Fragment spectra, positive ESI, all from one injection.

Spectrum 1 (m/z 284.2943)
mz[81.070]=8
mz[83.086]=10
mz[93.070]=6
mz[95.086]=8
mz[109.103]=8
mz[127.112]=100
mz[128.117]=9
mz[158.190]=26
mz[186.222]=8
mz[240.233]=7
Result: Ranked ion formulas (unconfirmed): C18H38NO+ (67% of fragment height). Top candidate: [M+H]+ of C18H37NO. Under C18H38NO+: assigned ions: 240.233 C15H30NO+, 186.222 C12H28N+, 158.190 C10H24N+, 127.112 C8H15O+, 95.086 C7H11+, 93.070 C7H9+, 83.086 C6H11+, 81.070 C6H9+. tR 261 s.

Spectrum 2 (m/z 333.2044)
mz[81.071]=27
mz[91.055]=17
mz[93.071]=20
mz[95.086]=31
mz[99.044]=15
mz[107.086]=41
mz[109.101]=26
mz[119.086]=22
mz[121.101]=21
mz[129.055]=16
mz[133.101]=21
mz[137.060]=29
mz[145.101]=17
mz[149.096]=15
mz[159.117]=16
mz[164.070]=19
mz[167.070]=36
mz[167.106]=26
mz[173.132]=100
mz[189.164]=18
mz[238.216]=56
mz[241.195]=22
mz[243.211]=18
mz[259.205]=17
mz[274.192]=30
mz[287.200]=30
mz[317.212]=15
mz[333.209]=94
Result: Mass differences fit CH2O2 to 287.200, C2H2O3 to 259.205. Small ions: 173.132 C13H17+, 159.117 C12H15+, 145.101 C11H13+, 129.055 C6H9O3+, 121.101 C9H13+, 119.086 C9H11+, 109.101 C8H13+, 107.086 C8H11+, 99.044 C5H7O2+, 95.086 C7H11+, 91.055 C7H7+, 81.071 C6H9+. tR 261 s.

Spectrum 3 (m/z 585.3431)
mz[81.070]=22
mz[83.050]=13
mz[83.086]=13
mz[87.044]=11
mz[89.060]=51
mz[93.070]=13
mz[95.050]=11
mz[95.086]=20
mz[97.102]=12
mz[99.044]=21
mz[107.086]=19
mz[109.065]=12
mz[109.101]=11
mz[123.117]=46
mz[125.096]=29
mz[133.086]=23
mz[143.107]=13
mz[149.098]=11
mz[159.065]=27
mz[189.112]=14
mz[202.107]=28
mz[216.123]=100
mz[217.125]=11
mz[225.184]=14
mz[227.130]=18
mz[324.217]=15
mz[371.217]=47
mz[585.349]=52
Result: Small ions: 143.107 C8H15O2+, 125.096 C8H13O+, 123.117 C9H15+, 109.101 C8H13+, 109.065 C7H9O+, 107.086 C8H11+, 99.044 C5H7O2+, 97.102 C7H13+, 95.086 C7H11+, 95.050 C6H7O+, 93.070 C7H9+, 89.060 C4H9O2+, 87.044 C4H7O2+, 83.086 C6H11+, 83.050 C5H7O+, 81.070 C6H9+. tR 264 s.

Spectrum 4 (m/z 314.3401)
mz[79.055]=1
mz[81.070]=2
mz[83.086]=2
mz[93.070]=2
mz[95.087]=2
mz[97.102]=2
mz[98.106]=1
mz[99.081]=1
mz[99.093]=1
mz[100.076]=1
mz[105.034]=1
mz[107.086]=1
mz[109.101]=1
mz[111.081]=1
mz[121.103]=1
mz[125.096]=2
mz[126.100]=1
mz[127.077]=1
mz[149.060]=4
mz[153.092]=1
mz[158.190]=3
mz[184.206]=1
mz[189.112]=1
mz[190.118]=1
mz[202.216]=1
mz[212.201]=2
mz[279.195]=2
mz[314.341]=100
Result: Ion formula C20H44NO+; adduct and structure open. A better scan would help confirm this. tR 266 s.

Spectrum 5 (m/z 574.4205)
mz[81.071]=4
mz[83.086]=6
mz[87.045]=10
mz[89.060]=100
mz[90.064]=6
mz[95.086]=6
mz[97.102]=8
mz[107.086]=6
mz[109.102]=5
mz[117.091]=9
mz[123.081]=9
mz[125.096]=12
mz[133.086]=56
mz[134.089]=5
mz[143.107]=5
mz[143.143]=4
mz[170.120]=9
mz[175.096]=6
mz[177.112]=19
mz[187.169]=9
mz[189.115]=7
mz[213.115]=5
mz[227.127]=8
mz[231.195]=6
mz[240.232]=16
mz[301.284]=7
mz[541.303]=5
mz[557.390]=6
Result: Small ions: 125.096 C8H13O+, 123.081 C8H11O+, 117.091 C6H13O2+, 107.086 C8H11+, 97.102 C7H13+, 95.086 C7H11+, 89.060 C4H9O2+, 87.045 C4H7O2+, 83.086 C6H11+. tR 270 s.

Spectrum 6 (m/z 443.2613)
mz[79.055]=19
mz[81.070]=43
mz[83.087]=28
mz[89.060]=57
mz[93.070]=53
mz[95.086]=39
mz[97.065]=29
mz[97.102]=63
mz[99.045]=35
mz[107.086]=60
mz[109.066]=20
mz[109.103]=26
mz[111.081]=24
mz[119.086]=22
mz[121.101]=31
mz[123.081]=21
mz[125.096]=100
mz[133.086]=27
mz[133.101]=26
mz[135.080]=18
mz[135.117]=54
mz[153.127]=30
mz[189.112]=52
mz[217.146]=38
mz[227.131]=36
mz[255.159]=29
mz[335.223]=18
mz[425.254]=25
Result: Small ions: 153.127 C10H17O+, 135.117 C10H15+, 135.080 C9H11O+, 125.096 C8H13O+, 123.081 C8H11O+, 121.101 C9H13+, 119.086 C9H11+, 111.081 C7H11O+, 107.086 C8H11+, 99.045 C5H7O2+, 97.102 C7H13+, 97.065 C6H9O+, 95.086 C7H11+, 93.070 C7H9+, 89.060 C4H9O2+, 81.070 C6H9+, 79.055 C6H7+. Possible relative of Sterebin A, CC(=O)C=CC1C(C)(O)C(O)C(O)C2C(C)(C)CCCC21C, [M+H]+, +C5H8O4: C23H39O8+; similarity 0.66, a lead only. tR 270 s.

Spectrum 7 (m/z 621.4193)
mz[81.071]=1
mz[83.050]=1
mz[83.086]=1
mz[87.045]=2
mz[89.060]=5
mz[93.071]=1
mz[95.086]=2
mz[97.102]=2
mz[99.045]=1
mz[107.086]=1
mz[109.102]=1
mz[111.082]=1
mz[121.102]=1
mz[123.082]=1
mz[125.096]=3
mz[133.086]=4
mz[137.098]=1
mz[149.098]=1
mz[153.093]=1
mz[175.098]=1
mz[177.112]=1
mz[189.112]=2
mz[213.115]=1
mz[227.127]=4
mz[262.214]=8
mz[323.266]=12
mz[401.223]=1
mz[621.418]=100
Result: Ion formula C30H62NaO11+; adduct and structure open. Class: Organooxygen compounds. Another ion of the same compound would help confirm this. tR 270 s.
Assigned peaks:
  83.086: C6H11+
  87.045: C4H7O2+
  89.060: C4H9O2+
  95.086: C7H11+
  97.102: C7H13+
  107.086: C8H11+
  125.096: C8H13O+
  177.112: C8H17O4+
  189.112: C9H17O4+
  227.127: C12H19O4+
  621.418: C30H62NaO11+ precursor

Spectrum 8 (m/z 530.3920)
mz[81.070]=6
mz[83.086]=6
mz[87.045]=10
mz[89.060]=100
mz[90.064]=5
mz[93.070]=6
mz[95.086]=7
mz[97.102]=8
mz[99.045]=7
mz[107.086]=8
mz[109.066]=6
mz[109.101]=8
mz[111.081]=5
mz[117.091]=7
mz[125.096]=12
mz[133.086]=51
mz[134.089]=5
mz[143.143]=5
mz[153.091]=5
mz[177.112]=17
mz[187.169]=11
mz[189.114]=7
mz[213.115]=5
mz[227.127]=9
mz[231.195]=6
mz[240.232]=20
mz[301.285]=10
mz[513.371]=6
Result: Small ions: 125.096 C8H13O+, 117.091 C6H13O2+, 111.081 C7H11O+, 109.101 C8H13+, 107.086 C8H11+, 99.045 C5H7O2+, 97.102 C7H13+, 95.086 C7H11+, 93.070 C7H9+, 89.060 C4H9O2+, 87.045 C4H7O2+, 83.086 C6H11+, 81.070 C6H9+. tR 270 s.

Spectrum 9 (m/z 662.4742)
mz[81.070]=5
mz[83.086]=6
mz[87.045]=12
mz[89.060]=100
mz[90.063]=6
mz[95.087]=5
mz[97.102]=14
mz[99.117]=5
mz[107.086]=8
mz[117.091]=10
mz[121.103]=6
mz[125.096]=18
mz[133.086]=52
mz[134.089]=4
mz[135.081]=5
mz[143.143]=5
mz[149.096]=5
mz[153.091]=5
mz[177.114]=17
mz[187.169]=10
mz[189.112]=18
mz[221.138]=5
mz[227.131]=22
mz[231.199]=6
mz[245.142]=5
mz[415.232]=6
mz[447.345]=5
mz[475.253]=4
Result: Ranked ion formulas (unconfirmed): C35H69NO8P+ (87% of fragment height). Top candidate: [M+H]+ of C35H68NO8P. Under C35H69NO8P+: fragments: 189.112 C9H17O4+, 187.169 C11H23O2+, 153.091 C9H13O2+, 149.096 C10H13O+, 143.143 C9H19O+, 135.081 C9H11O+, 125.096 C8H13O+, 117.091 C6H13O2+, 107.086 C8H11+, 99.117 C7H15+, 97.102 C7H13+, 87.045 C4H7O2+, 83.086 C6H11+, 81.070 C6H9+. tR 272 s.

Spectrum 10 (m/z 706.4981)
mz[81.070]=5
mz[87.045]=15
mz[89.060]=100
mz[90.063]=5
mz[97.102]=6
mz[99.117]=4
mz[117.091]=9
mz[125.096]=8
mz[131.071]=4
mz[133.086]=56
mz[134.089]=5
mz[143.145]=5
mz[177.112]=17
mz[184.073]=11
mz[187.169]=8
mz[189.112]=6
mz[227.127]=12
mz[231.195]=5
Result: C33H72NO14+; most likely C33H68O14 as [M+NH4]+. No structure assigned. tR 273 s.
Assigned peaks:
  81.070: C6H9+
  87.045: C4H7O2+
  89.060: C4H9O2+
  97.102: C7H13+
  99.117: C7H15+
  117.091: C6H13O2+
  125.096: C8H13O+
  131.071: C6H11O3+
  177.112: C8H17O4+
  184.073: C9H12O4+•
  187.169: C11H23O2+
  189.112: C9H17O4+
  231.195: C13H27O3+
Structure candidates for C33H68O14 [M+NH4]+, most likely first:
  0.20 CCCCCCCOCCOCCOCCOCCOCCOCCOCCOCCOCCOCCOCCOCCOCCO (in silico)
  0.80 something else

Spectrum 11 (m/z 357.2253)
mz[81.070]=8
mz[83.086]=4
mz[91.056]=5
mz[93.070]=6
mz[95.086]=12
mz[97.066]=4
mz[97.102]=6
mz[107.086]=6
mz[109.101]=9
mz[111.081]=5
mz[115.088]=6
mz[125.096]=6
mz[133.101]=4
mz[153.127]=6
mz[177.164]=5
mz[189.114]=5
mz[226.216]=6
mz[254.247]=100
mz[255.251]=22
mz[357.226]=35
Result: Tentative composition C17H34NaO6+. Another ion of the same compound would help confirm this. tR 274 s.

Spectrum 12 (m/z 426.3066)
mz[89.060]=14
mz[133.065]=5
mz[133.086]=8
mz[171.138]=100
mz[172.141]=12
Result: Tentatively CCCCCCCC(=O)OCCOCCOCCOCCOCCOCCO (C20H40O8, [M+NH4]+). Class: Fatty Acyls. tR 275 s.
Assigned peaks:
  89.060: C4H9O2+
  133.065: C9H9O+
  171.138: C10H19O2+
Structure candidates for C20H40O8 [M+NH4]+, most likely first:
  0.52 CCCCCCCC(=O)OCCOCCOCCOCCOCCOCCO
  0.48 something else

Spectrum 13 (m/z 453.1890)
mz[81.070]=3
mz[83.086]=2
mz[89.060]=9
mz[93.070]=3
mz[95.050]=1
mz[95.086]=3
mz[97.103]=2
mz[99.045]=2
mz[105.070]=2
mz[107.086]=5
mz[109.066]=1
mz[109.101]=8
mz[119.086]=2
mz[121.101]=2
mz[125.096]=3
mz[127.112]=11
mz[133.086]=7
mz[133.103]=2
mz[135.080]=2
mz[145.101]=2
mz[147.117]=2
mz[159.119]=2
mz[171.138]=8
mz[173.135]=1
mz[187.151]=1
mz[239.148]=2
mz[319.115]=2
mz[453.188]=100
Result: Small ions: 147.117 C11H15+, 145.101 C11H13+, 135.080 C9H11O+, 127.112 C8H15O+, 125.096 C8H13O+, 121.101 C9H13+, 119.086 C9H11+, 109.101 C8H13+, 107.086 C8H11+, 105.070 C8H9+, 95.086 C7H11+, 95.050 C6H7O+, 93.070 C7H9+, 89.060 C4H9O2+, 83.086 C6H11+, 81.070 C6H9+. Ranked ion formulas (unconfirmed): C18H33N2O9S+ (92% of fragment height). tR 279 s.

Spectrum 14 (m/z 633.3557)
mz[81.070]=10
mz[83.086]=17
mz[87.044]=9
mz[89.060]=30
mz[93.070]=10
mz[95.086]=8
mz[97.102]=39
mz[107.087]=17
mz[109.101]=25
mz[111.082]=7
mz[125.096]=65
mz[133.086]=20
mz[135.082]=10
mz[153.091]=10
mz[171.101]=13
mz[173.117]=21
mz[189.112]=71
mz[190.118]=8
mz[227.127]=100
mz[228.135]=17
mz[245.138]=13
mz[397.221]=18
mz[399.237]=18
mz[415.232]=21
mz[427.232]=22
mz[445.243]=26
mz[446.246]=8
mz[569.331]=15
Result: Small ions: 125.096 C8H13O+, 109.101 C8H13+, 97.102 C7H13+, 95.086 C7H11+, 93.070 C7H9+, 89.060 C4H9O2+, 87.044 C4H7O2+, 83.086 C6H11+, 81.070 C6H9+. tR 282 s.

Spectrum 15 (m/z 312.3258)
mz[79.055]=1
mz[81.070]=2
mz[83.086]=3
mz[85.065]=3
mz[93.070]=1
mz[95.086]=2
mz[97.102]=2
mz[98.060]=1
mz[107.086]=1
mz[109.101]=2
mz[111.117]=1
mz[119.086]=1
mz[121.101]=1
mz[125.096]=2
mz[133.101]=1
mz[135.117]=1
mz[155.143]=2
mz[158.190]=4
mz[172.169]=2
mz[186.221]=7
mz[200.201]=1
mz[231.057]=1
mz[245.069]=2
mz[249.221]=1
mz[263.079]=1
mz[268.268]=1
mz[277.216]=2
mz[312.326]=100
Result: Tentative composition C20H42NO+. tR 288 s.
Assigned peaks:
  79.055: C6H7+
  81.070: C6H9+
  83.086: C6H11+
  85.065: C5H9O+
  93.070: C7H9+
  95.086: C7H11+
  97.102: C7H13+
  107.086: C8H11+
  109.101: C8H13+
  111.117: C8H15+
  121.101: C9H13+
  125.096: C8H13O+
  135.117: C10H15+
  155.143: C10H19O+
  158.190: C10H24N+
  172.169: C10H22NO+
  186.221: C12H28N+
  200.201: C12H26NO+
  312.326: C20H42NO+ precursor

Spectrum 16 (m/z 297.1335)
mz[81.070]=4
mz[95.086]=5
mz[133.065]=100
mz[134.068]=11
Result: C15H21O6+; most likely C15H20O6 as [M+H]+. No structure assigned. tR 288 s.
Assigned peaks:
  81.070: C6H9+
  95.086: C7H11+
  133.065: C9H9O+

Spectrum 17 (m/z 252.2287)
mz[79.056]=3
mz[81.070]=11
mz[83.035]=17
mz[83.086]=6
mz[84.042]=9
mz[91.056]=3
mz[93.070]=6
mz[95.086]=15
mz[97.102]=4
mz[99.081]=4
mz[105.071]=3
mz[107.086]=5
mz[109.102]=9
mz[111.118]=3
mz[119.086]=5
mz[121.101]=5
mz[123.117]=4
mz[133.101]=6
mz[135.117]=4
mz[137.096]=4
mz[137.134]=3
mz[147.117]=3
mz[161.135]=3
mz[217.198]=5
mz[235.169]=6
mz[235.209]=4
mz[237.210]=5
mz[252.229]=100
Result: Not annotated. tR 288 s.

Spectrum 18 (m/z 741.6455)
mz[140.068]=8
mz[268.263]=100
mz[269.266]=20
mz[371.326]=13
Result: Tentative composition C42H85N4O6+. tR 293 s.
Assigned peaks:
  268.263: C17H34NO+
  371.326: C21H43N2O3+
Structure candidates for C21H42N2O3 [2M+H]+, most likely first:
  0.30 Myristamidopropyl betaine, CCCCCCCCCCCCCC(=O)NCCC[N+](C)(C)CC(=O)[O-]
  0.70 something else

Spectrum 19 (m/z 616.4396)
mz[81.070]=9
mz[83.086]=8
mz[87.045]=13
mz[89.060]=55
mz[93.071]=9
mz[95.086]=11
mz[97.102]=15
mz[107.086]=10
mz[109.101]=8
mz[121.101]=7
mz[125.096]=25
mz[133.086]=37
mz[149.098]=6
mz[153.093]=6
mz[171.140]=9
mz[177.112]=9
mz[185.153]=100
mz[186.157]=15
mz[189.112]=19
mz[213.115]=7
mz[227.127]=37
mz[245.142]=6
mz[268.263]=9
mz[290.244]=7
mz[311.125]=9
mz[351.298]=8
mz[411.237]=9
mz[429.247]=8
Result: Small ions: 125.096 C8H13O+, 121.101 C9H13+, 109.101 C8H13+, 107.086 C8H11+, 97.102 C7H13+, 95.086 C7H11+, 89.060 C4H9O2+, 87.045 C4H7O2+, 83.086 C6H11+, 81.070 C6H9+. tR 297 s.

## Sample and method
Source given for the study: environmental samples
Mass spectrometer: Q Exactive
Material: surface swab
Extract: 50% ethanol swab
Setting: roommates apartment
Project: MS Human Habitat Group 4
Accession: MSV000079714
